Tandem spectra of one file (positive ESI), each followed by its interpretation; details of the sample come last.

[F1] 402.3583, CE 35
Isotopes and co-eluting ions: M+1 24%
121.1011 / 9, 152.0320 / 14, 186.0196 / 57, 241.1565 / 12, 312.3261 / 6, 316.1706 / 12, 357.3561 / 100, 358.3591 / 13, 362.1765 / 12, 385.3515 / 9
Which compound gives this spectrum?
Best ion formula, uncertain: C23H48NO4+. This scan alone may not settle the call. Some main peaks are unassigned, so the spectrum may be mixed. RT = 8.2 min

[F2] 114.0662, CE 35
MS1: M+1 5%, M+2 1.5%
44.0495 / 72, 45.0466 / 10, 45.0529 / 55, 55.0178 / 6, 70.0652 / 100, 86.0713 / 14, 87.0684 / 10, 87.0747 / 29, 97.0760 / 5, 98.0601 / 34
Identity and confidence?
C4H8N3O+; most likely C4H7N3O as [M+H]+. No structure assigned. RT = 8.2 min

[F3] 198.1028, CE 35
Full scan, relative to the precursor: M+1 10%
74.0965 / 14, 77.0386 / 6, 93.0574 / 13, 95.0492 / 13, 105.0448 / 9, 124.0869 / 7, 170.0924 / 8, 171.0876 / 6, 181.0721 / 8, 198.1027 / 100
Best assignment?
C12H12N3+; most likely C12H11N3 as [M+H]+. No structure assigned. RT = 8.2 min

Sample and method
Acquired on: Thermo Orbitrap Exploris 480
Run details: run type: pooled QC; material: Urine; chromatography: Reversed phase; ACQUITY UPLC HSS C18 (100 x 2.1mm,1.8um)
Title: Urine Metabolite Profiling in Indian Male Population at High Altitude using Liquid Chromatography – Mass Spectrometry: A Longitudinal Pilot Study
